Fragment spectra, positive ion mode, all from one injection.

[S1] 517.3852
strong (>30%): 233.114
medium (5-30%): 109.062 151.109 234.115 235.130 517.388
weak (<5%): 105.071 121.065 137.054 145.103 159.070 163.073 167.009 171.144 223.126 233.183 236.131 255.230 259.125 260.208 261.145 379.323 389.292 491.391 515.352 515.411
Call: Best ion formula, uncertain: C30H54NaO5+. This ion alone may not settle the call. Observed at 10.3 min.
Peak formulas, by exact mass: 517.388 C30H54NaO5+ (precursor); 261.145 C14H22NaO3+; 235.130 C12H20NaO3+; 233.114 C12H18NaO3+; 151.109 C8H16NaO+; 109.062 C5H10NaO+

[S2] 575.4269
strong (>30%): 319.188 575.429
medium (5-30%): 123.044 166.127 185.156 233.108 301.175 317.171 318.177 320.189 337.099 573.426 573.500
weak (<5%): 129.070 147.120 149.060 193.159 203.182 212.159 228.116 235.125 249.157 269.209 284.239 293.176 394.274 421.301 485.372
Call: Best ion formula, uncertain: C35H59O6+. This scan alone may not settle the call. Observed at 10.4 min.
Peak formulas, by exact mass: 319.188 C19H27O4+; 269.209 C16H29O3+; 129.070 C10H9+; 123.044 C7H7O2+

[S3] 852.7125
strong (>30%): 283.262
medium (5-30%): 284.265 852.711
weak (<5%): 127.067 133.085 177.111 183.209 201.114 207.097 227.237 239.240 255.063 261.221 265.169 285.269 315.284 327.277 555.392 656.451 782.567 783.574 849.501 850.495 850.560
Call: Best ion formula, uncertain: C47H98NO11+. Observed at 10.4 min.
Chance of each structure for C47H94O11 [M+NH4]+: CCCCCCCCCCCCCCCC(=O)OCCOCCOCCOCCOCCOCCOCCOCCOCCOCCCCCCCCCCCCC 52%; not listed 48%
Peak formulas, by exact mass: 852.711 C47H98NO11+ (precursor); 283.262 C18H35O2+

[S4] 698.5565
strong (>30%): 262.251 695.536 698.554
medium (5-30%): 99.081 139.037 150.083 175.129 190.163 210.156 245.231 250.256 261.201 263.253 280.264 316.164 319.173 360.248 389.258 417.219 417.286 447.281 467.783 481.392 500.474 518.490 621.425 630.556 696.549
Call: Probably HexCer 34:2;O2, C40H75NO8, as [M+H]+. Observed at 10.4 min.

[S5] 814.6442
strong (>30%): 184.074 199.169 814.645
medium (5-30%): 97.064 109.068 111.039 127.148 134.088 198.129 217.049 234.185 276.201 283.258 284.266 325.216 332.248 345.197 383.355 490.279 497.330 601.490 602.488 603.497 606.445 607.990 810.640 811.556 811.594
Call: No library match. Formula: undetermined. By mass alone: 127.148 C9H19+, 97.064 C6H9O+. Observed at 10.5 min.

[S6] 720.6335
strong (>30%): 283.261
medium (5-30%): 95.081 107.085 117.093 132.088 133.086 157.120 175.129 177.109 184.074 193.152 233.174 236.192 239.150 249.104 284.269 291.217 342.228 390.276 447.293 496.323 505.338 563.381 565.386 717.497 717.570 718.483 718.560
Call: Best ion formula, uncertain: C41H86NO8+. Observed at 10.5 min.
Peak formulas, by exact mass: 342.228 C18H32NO5+; 291.217 C15H31O5+; 283.261 C18H35O2+; 233.174 C12H25O4+; 107.085 C8H11+

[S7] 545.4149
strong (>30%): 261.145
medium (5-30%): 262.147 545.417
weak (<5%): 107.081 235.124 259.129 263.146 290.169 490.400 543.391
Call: Best ion formula, uncertain: C32H58NaO5+. This scan alone may not settle the call. Observed at 10.5 min.
Peak formulas, by exact mass: 545.417 C32H58NaO5+ (precursor); 261.145 C14H22NaO3+

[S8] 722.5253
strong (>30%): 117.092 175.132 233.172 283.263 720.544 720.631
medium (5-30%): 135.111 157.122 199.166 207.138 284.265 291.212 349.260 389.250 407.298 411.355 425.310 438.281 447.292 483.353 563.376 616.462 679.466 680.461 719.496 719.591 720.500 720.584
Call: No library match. Formula: undetermined. By mass alone: 157.122 C9H17O2+. Observed at 10.5 min.

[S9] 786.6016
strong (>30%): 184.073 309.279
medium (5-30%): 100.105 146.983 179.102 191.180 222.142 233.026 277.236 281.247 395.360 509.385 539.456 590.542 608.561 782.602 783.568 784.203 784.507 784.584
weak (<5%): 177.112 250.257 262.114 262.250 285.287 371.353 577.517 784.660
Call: Best ion formula, uncertain: C44H85NO8P+. This scan alone may not settle the call. Observed at 10.5 min.
Peak formulas, by exact mass: 608.561 C38H74NO4+; 577.517 C37H69O4+; 539.456 C33H64O3P+; 309.279 C20H37O2+; 281.247 C18H33O2+; 277.236 C15H33O4+; 184.073 C5H15NO4P+

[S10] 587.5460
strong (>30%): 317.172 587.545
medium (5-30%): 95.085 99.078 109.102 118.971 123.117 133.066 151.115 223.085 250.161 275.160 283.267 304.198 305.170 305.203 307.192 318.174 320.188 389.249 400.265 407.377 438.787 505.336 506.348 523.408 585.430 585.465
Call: Best ion formula, uncertain: C36H72N2NaO2+. This ion alone may not settle the call. Observed at 10.6 min.

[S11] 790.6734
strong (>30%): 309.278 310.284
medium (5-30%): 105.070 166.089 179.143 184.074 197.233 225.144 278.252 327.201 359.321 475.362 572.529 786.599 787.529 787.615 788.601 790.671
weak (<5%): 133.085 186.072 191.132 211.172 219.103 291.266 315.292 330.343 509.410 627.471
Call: Best ion formula, uncertain: C45H92NO9+. This scan alone may not settle the call. Observed at 10.6 min.
Peak formulas, by exact mass: 790.671 C45H92NO9+ (precursor); 475.362 C26H51O7+; 327.201 C14H31O8+; 309.278 C20H37O2+; 184.074 C12H10NO+; 179.143 C12H19O+; 105.070 C8H9+

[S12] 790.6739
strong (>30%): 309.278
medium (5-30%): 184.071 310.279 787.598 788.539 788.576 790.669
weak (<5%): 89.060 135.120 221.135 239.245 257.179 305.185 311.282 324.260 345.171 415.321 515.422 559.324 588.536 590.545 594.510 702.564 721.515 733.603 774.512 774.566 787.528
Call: Best ion formula, uncertain: C45H92NO9+. This scan alone may not settle the call. Observed at 10.6 min.
Peak formulas, by exact mass: 790.669 C45H92NO9+ (precursor); 309.278 C20H37O2+

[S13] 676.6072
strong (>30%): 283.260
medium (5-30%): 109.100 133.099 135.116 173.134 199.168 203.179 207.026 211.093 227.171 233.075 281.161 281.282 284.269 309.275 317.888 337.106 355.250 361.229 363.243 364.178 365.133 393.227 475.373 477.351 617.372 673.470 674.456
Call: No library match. Formula: undetermined. By mass alone: 135.116 C10H15+. Observed at 10.7 min.

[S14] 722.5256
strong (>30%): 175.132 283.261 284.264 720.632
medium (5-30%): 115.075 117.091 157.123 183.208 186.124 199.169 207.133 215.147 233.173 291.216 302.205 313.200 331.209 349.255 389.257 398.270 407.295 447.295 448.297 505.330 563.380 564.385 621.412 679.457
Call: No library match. Formula: undetermined. By mass alone: 117.091 C6H13O2+, 115.075 C6H11O2+. Observed at 10.7 min.

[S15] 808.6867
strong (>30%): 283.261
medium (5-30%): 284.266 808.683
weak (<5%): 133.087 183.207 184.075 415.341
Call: Tentatively CCCCCCCCCCCCCCCC(=O)OCCOCCOCCOCCOCCOCCOCCOCCOCCCCCCCCCCCCC or a related isomer (C45H90O10, [M+NH4]+). This scan alone may not settle the call. Observed at 10.7 min.
Chance of each structure for C45H90O10 [M+NH4]+: CCCCCCCCCCCCCCCC(=O)OCCOCCOCCOCCOCCOCCOCCOCCOCCCCCCCCCCCCC 70%; not listed 30%
Peak formulas, by exact mass: 808.683 C45H94NO10+ (precursor); 283.261 C18H35O2+

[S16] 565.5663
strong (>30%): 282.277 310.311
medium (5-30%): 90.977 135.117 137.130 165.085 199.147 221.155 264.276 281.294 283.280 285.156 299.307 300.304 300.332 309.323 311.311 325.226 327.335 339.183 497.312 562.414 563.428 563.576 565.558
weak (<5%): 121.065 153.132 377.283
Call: Best ion formula, uncertain: C36H73N2O2+. Observed at 10.7 min.

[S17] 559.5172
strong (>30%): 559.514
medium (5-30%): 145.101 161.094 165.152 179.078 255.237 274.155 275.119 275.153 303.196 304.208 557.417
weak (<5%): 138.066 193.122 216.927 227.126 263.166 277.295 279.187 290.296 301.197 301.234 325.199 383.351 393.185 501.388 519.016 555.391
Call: The ion is C34H68N2NaO2+. This ion alone may not settle the call. Observed at 10.7 min.

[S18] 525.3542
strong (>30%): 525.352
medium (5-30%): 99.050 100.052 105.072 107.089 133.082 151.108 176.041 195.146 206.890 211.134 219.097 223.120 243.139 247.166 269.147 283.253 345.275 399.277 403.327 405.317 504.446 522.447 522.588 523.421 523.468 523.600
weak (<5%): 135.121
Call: Best ion formula, uncertain: C31H50NaO5+. This scan alone may not settle the call. Observed at 10.7 min.

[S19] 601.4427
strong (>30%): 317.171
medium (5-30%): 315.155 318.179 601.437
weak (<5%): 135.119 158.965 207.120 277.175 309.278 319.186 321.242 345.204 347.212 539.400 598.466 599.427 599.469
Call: Best ion formula, uncertain: C37H61O6+. This scan alone may not settle the call. Much of the strong signal is not assigned to this ion. Observed at 10.8 min.

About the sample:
Acquired on: maXis
Study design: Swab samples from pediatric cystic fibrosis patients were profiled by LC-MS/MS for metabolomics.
Method: maXis LC-MS/MS
Run type: blank
Dataset: Pediatric CF samples
